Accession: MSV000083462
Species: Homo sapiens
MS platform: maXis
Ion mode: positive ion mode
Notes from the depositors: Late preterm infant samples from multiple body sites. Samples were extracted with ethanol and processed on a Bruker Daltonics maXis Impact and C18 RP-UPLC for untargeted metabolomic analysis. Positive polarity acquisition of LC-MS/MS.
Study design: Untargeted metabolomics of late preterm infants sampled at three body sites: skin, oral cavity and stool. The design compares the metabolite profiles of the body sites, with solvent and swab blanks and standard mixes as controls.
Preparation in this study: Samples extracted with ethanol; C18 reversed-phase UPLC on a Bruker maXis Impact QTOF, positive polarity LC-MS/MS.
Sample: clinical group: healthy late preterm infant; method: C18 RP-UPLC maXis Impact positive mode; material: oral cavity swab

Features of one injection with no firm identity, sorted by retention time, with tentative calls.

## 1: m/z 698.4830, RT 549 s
# Big peaks [over 50%]
698.482 [precursor]
# Mid-size peaks [10 to 50%]
184.075
# Small peaks [up to 10%]
87.048	117.093 [C6H13O2+]	185.117 [C10H17O3+]	233.177	337.112	505.346 [C30H50O4P+]	679.466
-> Tentatively the lipid PC 30:4 (C38H68NO8P, [M+H]+). A better scan would help confirm this. Confidence 0.66.

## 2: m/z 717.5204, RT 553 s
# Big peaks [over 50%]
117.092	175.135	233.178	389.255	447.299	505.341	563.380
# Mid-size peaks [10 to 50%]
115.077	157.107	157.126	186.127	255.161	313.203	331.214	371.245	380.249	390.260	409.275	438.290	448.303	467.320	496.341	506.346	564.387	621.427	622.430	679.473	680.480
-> By mass alone: 115.077 C6H11O2+. Candidate ion formulas, none certain: C40H69N4O7+ (95% of fragment height). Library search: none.

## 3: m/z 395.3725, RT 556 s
# Big peaks [over 50%]
133.104	145.103 [C11H13+]	147.119 [C11H15+]	159.118 [C12H15+]	395.372 [precursor]
# Mid-size peaks [10 to 50%]
81.071 [C6H9+]	95.087 [C7H11+]	105.071 [C8H9+]	107.087 [C8H11+]	109.102 [C8H13+]	117.070 [C9H9+]	119.085 [C9H11+]	121.103 [C9H13+]	123.118 [C9H15+]	131.088 [C10H11+]	135.119	143.087 [C11H11+]	149.136	157.103 [C12H13+]	160.124	161.135	171.120	173.132 [C13H17+]	185.135 [C14H17+]	199.150 [C15H19+]	213.165 [C16H21+]	255.215	337.109
-> Ion formula probably C29H47+. A better scan would help confirm this. Confidence 0.82.
Chance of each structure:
13% Ikshusterol, CCC(CCC(C)C1CCC2C3C(O)C=C4CC(O)CCC4(C)C3CCC12C)C(C)C as [M+H-2H2O]+
3% Stigmast-4-ene-3,6-diol, CCC(CCC(C)C1CCC2C3CC(O)C4=CC(O)CCC4(C)C3CCC12C)C(C)C as [M+H-2H2O]+
3% CCC(CCC(C)C1CCC2C3C=CC4=CC=CCC4(C)C3CCC12C)C(C)C as [M+H]+
81% something else

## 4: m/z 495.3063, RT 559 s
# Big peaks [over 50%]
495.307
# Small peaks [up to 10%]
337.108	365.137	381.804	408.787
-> Ion formula probably C29H45NaO3P+. This ion alone may not settle the call.

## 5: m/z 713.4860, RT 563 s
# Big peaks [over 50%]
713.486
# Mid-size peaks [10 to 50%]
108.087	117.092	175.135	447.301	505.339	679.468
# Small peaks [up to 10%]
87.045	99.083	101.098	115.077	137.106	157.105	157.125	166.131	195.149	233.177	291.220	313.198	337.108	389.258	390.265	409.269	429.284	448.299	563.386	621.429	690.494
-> By mass alone: 115.077 C6H11O2+, 87.045 C4H7O2+. No formula scored well. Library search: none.

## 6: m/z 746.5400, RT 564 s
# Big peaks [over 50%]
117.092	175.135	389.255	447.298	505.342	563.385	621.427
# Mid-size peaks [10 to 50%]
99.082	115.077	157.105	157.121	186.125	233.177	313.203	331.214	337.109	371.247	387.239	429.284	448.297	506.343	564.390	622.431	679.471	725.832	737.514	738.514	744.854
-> Candidate ion formulas, none certain: C40H76NO11+ (88% of fragment height). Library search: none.

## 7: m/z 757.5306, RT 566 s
# Big peaks [over 50%]
757.531 [precursor]
# Small peaks [up to 10%]
99.081 [C6H11O+]	115.077 [C6H11O2+]	117.093	157.105	157.121 [C9H17O2+]	175.134	184.075	186.125 [C11H17NNa+]	215.146	233.178	313.204	331.213	371.247	387.239	389.255	429.285	445.240 [C19H39N2NaO6P+]	447.299	448.303	505.342	506.344	563.379	621.428	622.431	679.470	680.473	737.512
-> Ion formula probably C42H75N2NaO6P+. This ion alone may not settle the call. Confidence 0.84.

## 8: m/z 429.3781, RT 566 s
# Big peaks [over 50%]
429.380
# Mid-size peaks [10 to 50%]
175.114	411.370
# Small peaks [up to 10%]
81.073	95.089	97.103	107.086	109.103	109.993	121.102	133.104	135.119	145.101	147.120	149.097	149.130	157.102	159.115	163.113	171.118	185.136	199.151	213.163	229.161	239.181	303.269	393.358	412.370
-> Neutral losses: H2O to 411.370, 2 H2O to 393.358. By mass alone: 121.102 C9H13+, 109.103 C8H13+, 97.103 C7H13+. No formula scored well. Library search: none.

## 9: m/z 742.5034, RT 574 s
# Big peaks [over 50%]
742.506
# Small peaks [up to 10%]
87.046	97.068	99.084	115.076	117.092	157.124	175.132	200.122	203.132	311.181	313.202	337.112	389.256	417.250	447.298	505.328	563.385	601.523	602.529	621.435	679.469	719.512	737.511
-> By mass alone: 87.046 C4H7O2+. Candidate ion formulas, none certain: C40H73NO9P+ (82% of fragment height). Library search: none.

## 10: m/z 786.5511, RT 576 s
# Big peaks [over 50%]
786.552
# Small peaks [up to 10%]
99.083	117.092 [C6H13O2+]	157.105	157.124 [C9H17O2+]	175.135 [C9H19O3+]	186.126 [C11H17NNa+]	215.149	233.178	244.166 [C14H23NNaO+]	291.223	331.214	337.110	365.141	371.244	389.252	445.282	447.299	448.316	505.343	506.345	563.383	621.427	622.431	679.469	680.457	737.517	738.521
-> Probably PC O-36:6, C44H78NO7P, as [M+Na]+. This ion alone may not settle the call. Confidence 0.72.

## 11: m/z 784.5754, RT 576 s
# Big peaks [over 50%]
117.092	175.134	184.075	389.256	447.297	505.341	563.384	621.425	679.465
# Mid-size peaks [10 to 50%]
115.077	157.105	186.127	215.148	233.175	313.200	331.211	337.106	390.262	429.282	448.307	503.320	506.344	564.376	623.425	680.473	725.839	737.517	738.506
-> By mass alone: 115.077 C6H11O2+. No formula scored well. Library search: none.

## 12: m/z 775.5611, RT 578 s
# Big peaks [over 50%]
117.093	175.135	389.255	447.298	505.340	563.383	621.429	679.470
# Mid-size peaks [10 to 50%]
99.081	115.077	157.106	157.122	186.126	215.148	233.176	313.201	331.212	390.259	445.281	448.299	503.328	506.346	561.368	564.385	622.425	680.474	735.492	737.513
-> By mass alone: 117.093 C6H13O2+. No formula scored well. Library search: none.

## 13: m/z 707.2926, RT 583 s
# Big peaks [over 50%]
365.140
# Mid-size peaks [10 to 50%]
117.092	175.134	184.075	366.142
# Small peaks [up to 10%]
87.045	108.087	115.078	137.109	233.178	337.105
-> By mass alone: 137.109 C8H13N2+, 87.045 C4H7O2+. No formula scored well. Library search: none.

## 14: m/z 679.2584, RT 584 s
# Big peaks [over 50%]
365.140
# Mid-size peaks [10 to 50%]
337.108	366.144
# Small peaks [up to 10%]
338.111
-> Candidate ion formulas, none certain: C33H43O15+ (100% of fragment height); C31H44NaO15+ (100% of fragment height). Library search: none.

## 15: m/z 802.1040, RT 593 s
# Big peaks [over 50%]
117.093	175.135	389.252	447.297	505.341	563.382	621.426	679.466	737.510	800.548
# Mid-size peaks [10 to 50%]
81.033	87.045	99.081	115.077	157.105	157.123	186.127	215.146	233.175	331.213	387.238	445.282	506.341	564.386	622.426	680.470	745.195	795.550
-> By mass alone: 115.077 C6H11O2+, 87.045 C4H7O2+. No formula scored well. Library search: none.

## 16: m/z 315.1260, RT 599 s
# Big peaks [over 50%]
149.061 [C9H9O2+]
# Mid-size peaks [10 to 50%]
105.034 [C7H5O+]	150.065
-> [M+H]+ of C18H18O5; probably Diethylene glycol dibenzoate, O=C(OCCOCCOC(=O)c1ccccc1)c1ccccc1 or a near isomer. Confidence 0.89.
Chance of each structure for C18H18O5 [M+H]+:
45% Diethylene glycol dibenzoate, O=C(OCCOCCOC(=O)c1ccccc1)c1ccccc1
55% something else

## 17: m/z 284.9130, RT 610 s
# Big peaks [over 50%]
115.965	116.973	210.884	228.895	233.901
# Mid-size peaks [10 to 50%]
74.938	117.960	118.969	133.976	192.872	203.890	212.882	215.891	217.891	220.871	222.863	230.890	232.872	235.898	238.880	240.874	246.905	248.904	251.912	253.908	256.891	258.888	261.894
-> Likely inorganic or metal-containing ion. Confidence 0.80.

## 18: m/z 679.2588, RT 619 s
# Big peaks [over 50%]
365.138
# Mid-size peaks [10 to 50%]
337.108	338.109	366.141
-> Candidate ion formulas, none certain: C33H43O15+ (100% of fragment height); C31H44NaO15+ (100% of fragment height). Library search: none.

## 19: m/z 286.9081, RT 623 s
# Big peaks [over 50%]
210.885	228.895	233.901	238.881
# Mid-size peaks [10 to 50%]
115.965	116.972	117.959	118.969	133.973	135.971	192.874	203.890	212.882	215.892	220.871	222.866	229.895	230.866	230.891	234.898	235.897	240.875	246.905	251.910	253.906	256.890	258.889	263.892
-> Likely inorganic or metal-containing ion. Confidence 0.80.
